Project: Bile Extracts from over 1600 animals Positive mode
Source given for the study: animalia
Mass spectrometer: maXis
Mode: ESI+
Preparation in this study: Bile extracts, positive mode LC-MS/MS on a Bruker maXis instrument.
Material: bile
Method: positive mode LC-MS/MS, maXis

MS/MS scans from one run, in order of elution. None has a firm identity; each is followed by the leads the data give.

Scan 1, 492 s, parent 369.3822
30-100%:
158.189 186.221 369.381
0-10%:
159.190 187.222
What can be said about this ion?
Fragments: 186.221 C12H28N+, 158.189 C10H24N+. [M+H]+ of C23H48N2O; probably 1-decyl-3-dodecylurea, CCCCCCCCCCCCNC(=O)NCCCCCCCCCC or a near isomer. Likely class: Organic carbonic acids and derivatives.
Ranked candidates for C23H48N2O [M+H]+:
- 78% 1-decyl-3-dodecylurea, CCCCCCCCCCCCNC(=O)NCCCCCCCCCC
- 22% none of these

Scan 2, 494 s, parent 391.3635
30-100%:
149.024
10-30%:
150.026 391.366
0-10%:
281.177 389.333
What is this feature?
Ion formula C23H48N2NaO+; adduct and structure open. This ion alone may not settle the call.

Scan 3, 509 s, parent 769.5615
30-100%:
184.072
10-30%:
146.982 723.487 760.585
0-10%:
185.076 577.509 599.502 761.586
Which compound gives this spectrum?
Ion formula probably C43H79NO8P+. The selected precursor is its M+1 isotope peak.

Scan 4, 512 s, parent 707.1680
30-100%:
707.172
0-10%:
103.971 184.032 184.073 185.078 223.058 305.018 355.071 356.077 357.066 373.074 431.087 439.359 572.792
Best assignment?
Reads as siloxane background ion. A better scan would help confirm this.

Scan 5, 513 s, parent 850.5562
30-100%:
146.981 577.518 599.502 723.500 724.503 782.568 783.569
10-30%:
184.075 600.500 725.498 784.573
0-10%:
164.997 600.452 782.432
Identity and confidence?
Ion formula probably C45H82NNaO10P+. This ion alone may not settle the call.

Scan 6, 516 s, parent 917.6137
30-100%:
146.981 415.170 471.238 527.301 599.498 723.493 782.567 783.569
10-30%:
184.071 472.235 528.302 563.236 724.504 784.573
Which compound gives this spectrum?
[M+H]+ of C56H84O10; best candidate, uncertain: CC(C)(C)c1cc(CCC(=O)OCC(CO)(COC(=O)CCc2cc(C(C)(C)C)c(O)c(C(C)(C)C)c2)COC(=O)CCc2cc(C(C)(C)C)c(O)c(C(C)(C)C)c2)cc(C(C)(C)C)c1O. A better scan would help confirm this.
Ranked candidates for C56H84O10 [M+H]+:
- 68% CC(C)(C)c1cc(CCC(=O)OCC(CO)(COC(=O)CCc2cc(C(C)(C)C)c(O)c(C(C)(C)C)c2)COC(=O)CCc2cc(C(C)(C)C)c(O)c(C(C)(C)C)c2)cc(C(C)(C)C)c1O
- 32% none of these

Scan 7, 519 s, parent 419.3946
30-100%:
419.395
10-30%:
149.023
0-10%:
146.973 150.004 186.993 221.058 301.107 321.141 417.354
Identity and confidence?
Ion formula C25H52N2NaO+; adduct and structure open. This ion alone may not settle the call.

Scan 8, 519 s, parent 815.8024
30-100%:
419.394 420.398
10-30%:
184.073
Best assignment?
Ion formula probably C50H104N4NaO2+. This ion alone may not settle the call.
